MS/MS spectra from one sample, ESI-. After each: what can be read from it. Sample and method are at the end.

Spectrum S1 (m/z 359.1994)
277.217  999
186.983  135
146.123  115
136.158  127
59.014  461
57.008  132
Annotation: By mass alone: 59.014 C2H3O2-. Candidate ion formulas, none certain: C18H32O5P- 0.14. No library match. CE 27.5.

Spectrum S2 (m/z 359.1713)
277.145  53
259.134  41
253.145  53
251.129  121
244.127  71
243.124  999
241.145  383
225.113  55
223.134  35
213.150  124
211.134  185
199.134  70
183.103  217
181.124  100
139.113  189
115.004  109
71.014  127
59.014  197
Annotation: Tentative composition C17H27O8-. The call may need more than this one scan. CE 27.5.

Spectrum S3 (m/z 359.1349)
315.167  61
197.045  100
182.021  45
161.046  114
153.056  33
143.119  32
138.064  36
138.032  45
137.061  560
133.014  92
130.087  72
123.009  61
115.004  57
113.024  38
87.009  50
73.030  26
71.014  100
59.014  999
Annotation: Fragments: 161.046 C6H9O5-, 137.061 C8H9O2-, 133.014 C4H5O5-, 115.004 C4H3O4-, 71.014 C3H3O2-, 59.014 C2H3O2-. [M+CH3COO]- of C14H20O7; probably OCCc1ccc(OC2OC(CO)C(O)C(O)C2O)cc1 or a near isomer. CE 27.5.
Structure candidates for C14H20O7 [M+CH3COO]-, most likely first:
OCCc1ccc(OC2OC(CO)C(O)C(O)C2O)cc1 (76%)
other (24%)

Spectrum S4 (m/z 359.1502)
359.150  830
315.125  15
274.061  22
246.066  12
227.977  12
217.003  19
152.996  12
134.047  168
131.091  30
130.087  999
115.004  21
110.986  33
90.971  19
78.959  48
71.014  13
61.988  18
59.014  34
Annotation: By mass alone: 134.047 C5H4N5-, 130.087 C6H12NO2-. Possible markers: 134.047 (deprotonated adenine). No formula scored well. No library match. CE 27.5.

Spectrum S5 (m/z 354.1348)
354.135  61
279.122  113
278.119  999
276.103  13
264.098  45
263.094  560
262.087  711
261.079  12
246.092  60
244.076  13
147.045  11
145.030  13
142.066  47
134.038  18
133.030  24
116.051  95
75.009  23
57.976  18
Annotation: Assigned ions: 278.119 C18H16NO2-, 262.087 C17H12NO2-. Tentative composition C20H20NO5-. CE 27.5.

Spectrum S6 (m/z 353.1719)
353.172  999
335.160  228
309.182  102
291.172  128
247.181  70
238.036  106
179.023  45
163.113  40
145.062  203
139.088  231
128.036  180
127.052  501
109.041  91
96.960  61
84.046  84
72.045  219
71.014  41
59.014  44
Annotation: Losses from the precursor: CO2 to 309.182. Main product ions: 145.062 C5H9N2O3-, 139.088 C7H11N2O-, 127.052 C5H7N2O2-, 72.045 C3H6NO-. Ion C17H25N2O6-, likely [M-H]- of C17H26N2O6; structure open. CE 27.5.

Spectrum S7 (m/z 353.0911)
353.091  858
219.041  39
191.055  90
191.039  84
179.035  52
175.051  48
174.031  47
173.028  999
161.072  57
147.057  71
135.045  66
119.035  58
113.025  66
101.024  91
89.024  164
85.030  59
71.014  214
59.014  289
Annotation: Losses from the precursor: C6H12O6 to 173.028. By mass alone: 113.025 C5H5O3-, 101.024 C4H5O3-, 89.024 C3H5O3-, 71.014 C3H3O2-, 59.014 C2H3O2-. Possible markers: 89.024 (lactate). No formula scored well. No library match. CE 27.5.

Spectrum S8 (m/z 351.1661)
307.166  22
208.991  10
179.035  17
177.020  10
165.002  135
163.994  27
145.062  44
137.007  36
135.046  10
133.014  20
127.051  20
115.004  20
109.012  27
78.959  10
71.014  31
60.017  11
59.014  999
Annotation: Tentative composition C15H27O9-. The call may need more than this one scan. CE 27.5.

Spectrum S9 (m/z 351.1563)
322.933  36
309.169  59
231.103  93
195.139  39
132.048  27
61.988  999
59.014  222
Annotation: Candidate ion formulas, none certain: C17H23N2O6- 0.88. If C17H23N2O6-: assigned ions: 231.103 C14H15O3-, 59.014 C2H3O2-. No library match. CE 27.5.

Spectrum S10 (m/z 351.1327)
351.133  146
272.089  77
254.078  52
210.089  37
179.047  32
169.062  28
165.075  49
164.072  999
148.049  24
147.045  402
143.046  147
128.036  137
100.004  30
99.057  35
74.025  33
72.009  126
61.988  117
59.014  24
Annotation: By mass alone: 143.046 C5H7N2O3-, 128.036 C5H6NO3-, 72.009 C2H2NO2-. No formula scored well. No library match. CE 27.5.

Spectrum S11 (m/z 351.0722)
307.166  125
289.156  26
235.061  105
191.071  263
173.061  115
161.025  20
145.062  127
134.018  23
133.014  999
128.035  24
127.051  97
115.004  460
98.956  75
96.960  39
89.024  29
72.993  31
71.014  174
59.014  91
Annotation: Assigned ions: 133.014 C4H5O5-, 115.004 C4H3O4-. Ion C16H15O9-, likely [M-H]- of C16H16O9; structure open. CE 27.5.

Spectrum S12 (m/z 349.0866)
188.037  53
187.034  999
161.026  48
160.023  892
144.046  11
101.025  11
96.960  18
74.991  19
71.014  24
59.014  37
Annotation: Losses from the precursor: C6H10O5 to 187.034. Candidate ion formulas, none certain: C16H17N2O5S- 0.76. The first would be C16H18N2O5S as [M-H]-. If C16H17N2O5S-: main product ions: 187.034 C10H7N2S-, 160.023 C9H6NS-. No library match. CE 27.5.

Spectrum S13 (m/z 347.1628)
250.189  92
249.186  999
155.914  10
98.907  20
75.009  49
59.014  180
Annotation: Losses from the precursor: H3PO4 to 249.186. Candidate ion formulas, none certain: C16H28O6P- 0.79. The first would be C16H29O6P as [M-H]-. If C16H28O6P-: main product ions: 249.186 C16H25O2-, 75.009 C2H3O3-, 59.014 C2H3O2-. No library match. CE 27.5.

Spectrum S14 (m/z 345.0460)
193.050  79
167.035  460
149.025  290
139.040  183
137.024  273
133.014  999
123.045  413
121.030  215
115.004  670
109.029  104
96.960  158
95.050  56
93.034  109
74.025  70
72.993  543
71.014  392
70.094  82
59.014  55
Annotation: Candidate ion formulas, none certain: C13H13O11- 0.90. The first would be C13H14O11 as [M-H]-. If C13H13O11-: peaks explained: 167.035 C8H7O4-, 133.014 C4H5O5-, 123.045 C7H7O2-, 115.004 C4H3O4-, 72.993 C2HO3-, 71.014 C3H3O2-. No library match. CE 27.5.

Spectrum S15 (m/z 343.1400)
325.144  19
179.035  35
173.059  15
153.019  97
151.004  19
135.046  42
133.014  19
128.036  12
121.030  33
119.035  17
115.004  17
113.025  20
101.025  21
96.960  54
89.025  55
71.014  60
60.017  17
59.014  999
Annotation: Main product ions: 153.019 C7H5O4-, 89.025 C3H5O3-, 71.014 C3H3O2-, 59.014 C2H3O2-. Ion C16H23O8-, likely [M-H]- of C16H24O8; structure open. CE 27.5.

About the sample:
Species named by the depositors: Raphanus sativus
Mass spectrometer: Q Exactive
Study: Reference metabolome of Raphanus sativus, several tissues, redundant spectra removed
